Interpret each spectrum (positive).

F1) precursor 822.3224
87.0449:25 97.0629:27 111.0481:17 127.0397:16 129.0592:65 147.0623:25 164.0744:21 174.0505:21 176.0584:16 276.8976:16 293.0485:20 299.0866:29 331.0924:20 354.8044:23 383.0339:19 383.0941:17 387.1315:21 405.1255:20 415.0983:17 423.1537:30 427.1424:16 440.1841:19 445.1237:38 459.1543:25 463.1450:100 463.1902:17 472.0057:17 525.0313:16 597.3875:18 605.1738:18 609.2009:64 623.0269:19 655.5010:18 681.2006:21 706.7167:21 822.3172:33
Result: Small ions: 127.0397 C6H7O3+, 87.0449 C4H7O2+. RT 126 s.

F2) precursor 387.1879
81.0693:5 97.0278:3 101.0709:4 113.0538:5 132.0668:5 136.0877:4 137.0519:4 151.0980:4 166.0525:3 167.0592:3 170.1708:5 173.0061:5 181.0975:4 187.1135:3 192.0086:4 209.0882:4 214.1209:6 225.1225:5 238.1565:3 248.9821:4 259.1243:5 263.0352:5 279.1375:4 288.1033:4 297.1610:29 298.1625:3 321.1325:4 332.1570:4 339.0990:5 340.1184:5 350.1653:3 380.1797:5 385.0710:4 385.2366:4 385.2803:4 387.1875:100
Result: Ion formula probably C16H27N4O7+. This scan alone may not settle the call. RT 136 s.

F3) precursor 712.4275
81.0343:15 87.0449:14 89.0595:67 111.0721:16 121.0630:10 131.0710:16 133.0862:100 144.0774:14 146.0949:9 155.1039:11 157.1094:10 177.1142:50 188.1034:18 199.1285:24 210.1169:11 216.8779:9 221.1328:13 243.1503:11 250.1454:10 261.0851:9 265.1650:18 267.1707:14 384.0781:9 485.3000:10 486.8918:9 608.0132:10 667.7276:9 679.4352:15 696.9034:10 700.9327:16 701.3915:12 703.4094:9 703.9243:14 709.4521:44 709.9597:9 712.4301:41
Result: Small ions: 131.0710 C6H11O3+, 89.0595 C4H9O2+, 87.0449 C4H7O2+, 81.0343 C5H5O+. RT 228 s.

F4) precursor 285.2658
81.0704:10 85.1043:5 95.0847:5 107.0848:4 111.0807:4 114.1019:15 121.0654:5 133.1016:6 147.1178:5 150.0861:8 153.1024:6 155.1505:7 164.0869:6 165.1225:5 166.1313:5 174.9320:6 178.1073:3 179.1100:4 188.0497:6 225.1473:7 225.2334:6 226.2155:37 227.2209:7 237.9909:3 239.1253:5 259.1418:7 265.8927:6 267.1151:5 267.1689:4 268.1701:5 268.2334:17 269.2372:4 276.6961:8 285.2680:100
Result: Small ions: 114.1019 C5H12N3+, 81.0704 C6H9+. RT 269 s.

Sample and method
Organism or sample type: Homo sapiens
Instrument: maXis
Study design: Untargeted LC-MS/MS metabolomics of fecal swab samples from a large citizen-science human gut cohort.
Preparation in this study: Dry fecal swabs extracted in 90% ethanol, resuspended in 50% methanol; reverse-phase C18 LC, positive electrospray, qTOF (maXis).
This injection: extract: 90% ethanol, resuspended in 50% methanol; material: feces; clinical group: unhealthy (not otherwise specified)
Dataset: AmericanGut3K dataset
